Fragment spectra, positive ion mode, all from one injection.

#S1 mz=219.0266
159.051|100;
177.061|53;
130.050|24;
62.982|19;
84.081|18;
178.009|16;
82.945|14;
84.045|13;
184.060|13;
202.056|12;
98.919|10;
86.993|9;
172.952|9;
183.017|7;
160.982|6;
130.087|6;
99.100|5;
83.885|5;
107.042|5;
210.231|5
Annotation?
Fragments with one fitting formula: 130.050 C5H8NO3+, 84.045 C4H6NO+. RT 20 s.

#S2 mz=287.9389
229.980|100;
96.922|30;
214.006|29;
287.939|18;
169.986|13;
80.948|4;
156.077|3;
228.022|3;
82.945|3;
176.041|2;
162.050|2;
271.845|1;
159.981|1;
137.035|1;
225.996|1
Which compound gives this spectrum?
Likely inorganic or metal-containing ion. Confidence 0.80. RT 20 s.

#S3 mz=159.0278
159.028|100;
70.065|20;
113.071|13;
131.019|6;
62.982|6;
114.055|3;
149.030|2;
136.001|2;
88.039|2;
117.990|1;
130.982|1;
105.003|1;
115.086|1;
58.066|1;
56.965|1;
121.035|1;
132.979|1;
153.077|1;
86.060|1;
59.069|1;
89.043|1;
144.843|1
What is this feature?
Unassigned. RT 21 s.

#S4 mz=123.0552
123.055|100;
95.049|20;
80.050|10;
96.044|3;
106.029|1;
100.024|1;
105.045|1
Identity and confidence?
The ion is C6H7N2O+. RT 23 s.

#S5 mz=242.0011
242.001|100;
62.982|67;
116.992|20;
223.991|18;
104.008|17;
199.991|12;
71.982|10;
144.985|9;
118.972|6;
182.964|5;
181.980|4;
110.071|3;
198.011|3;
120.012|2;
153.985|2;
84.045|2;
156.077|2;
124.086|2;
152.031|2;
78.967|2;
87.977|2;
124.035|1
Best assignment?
Neutral losses: H2O to 223.991, C2H2O to 199.991. RT 23 s.

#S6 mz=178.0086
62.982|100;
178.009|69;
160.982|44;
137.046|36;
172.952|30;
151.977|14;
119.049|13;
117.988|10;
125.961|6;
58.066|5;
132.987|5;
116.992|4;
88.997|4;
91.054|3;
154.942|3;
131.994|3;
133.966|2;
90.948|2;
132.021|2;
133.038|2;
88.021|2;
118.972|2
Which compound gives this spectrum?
Likely inorganic or metal-containing ion. Confidence 0.80. RT 23 s.

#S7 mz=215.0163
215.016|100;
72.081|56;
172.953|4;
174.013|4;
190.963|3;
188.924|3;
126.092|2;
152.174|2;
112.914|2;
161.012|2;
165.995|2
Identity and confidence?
Ion formula probably C6H8NaO7+. This scan alone may not settle the call. RT 25 s.

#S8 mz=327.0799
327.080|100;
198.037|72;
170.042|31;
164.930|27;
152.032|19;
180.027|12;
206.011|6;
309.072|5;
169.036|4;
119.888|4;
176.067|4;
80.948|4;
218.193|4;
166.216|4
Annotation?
Likely spaglumic acid, CC(=O)NC(CC(=O)O)C(=O)NC(CCC(=O)O)C(=O)O or a close isomer (C11H16N2O8, [M+Na]+). Class: Carboxylic acids and derivatives. Confidence 0.80. RT 26 s.
Candidates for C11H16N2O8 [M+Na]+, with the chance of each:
  0.80 spaglumic acid, CC(=O)NC(CC(=O)O)C(=O)NC(CCC(=O)O)C(=O)O
  0.09 CC(=O)NC(CC(=O)NC(CCC(=O)O)C(=O)O)C(=O)O
  0.11 none of these
Peak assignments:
  m/z 152.032 C5H7NNaO3+
  m/z 170.042 C5H9NNaO4+
  m/z 180.027 C6H7NNaO4+
  m/z 198.037 C6H9NNaO5+
  m/z 327.080 precursor

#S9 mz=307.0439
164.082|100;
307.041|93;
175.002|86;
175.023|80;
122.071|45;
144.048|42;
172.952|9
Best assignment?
Neutral losses: C5H8O4 to 175.002. Fragments with one fitting formula: 122.071 C6H8N3+. Formula candidates: C8H12N4O7P+ 0.46. RT 27 s.

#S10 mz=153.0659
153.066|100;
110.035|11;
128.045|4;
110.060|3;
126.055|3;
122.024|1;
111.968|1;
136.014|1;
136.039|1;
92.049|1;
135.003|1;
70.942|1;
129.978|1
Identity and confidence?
The ion is C7H9N2O2+. RT 27 s.

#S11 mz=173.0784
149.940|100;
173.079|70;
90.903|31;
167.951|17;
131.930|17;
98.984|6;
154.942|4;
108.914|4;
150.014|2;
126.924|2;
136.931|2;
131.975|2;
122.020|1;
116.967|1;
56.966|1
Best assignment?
Ion formula probably C6H14NaO4+. Much of the strong signal is not assigned to this ion. RT 28 s.

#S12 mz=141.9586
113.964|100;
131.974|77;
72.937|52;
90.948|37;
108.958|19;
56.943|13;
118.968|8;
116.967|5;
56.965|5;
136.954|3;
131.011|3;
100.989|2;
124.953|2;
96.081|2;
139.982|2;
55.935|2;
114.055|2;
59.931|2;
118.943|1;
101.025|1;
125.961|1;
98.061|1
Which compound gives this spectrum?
Likely inorganic or metal-containing ion. Confidence 0.80. RT 28 s.

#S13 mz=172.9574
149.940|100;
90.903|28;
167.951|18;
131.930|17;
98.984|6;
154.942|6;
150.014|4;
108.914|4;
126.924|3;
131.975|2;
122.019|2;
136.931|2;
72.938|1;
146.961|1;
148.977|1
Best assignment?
Likely inorganic or metal-containing ion. Confidence 0.80. RT 29 s.

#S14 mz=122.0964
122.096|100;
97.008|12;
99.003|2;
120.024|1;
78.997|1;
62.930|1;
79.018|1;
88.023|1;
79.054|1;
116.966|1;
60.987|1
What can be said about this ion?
Ion formula probably C8H12N+. RT 29 s.

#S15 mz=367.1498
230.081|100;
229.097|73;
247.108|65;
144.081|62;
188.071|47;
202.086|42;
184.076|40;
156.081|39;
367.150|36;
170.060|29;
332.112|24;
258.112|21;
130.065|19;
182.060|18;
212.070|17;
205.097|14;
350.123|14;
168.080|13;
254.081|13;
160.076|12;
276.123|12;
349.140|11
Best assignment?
Neutral losses: NH3 to 350.123, H2O to 349.140, H2O + NH3 to 332.112, C6H10O5 to 205.097. Formula candidates: C17H23N2O7+ 0.92. Top candidate: [M+H]+ of C17H22N2O7. Assuming C17H23N2O7+: fragments: 350.123 C17H20NO7+, 349.140 C17H21N2O6+, 332.112 C17H18NO6+, 276.123 C15H18NO4+, 258.112 C15H16NO3+, 254.081 C15H12NO3+, 247.108 C13H15N2O3+, 230.081 C13H12NO3+, 229.097 C13H13N2O2+, 205.097 C11H13N2O2+, 202.086 C12H12NO2+, 188.071 C11H10NO2+, 184.076 C12H10NO+, 182.060 C12H8NO+, 170.060 C11H8NO+, 168.080 C12H10N+, 160.076 C10H10NO+, 156.081 C11H10N+, 144.081 C10H10N+, 130.065 C9H8N+. RT 32 s.

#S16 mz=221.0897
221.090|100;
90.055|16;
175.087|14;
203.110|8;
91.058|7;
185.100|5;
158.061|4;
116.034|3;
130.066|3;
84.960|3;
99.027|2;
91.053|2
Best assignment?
The ion is C9H14N2NaO3+. This ion alone may not settle the call. RT 35 s.

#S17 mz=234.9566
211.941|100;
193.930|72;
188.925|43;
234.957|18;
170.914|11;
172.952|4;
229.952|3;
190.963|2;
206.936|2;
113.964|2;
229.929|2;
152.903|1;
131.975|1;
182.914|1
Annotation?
Likely inorganic or metal-containing ion. Confidence 0.80. RT 37 s.

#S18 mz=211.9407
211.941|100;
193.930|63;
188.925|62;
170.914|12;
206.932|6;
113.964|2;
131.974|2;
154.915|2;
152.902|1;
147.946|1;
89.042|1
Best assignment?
Likely inorganic or metal-containing ion. Confidence 0.80. RT 39 s.

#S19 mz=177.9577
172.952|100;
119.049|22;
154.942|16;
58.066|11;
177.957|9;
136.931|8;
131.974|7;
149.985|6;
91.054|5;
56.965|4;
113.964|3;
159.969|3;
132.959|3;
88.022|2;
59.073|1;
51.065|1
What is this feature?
Likely inorganic or metal-containing ion. Confidence 0.80. RT 45 s.

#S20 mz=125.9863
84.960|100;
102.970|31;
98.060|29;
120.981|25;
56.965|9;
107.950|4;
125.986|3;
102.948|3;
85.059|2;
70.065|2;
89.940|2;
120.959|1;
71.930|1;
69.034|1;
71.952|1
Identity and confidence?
Likely calcium adduct ion: CaC3H4NO2+. Confidence 0.65. RT 50 s.

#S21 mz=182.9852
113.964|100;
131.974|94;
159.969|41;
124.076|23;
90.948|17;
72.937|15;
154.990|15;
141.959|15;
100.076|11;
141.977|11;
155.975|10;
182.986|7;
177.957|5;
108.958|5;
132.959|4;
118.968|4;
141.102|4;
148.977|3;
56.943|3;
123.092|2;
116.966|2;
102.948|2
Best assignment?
Likely inorganic or metal-containing ion. Confidence 0.80. RT 53 s.

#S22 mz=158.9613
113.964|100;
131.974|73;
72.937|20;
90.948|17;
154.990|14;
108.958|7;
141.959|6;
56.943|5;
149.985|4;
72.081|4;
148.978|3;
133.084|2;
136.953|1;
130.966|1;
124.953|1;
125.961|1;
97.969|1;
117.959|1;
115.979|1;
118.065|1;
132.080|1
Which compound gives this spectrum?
Likely inorganic or metal-containing ion. Confidence 0.80. RT 57 s.

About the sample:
Source: Homo sapiens
MS platform: Q Exactive
Preparation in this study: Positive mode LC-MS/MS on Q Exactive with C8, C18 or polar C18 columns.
Method: positive mode, polar C18 column, Q Exactive
Study: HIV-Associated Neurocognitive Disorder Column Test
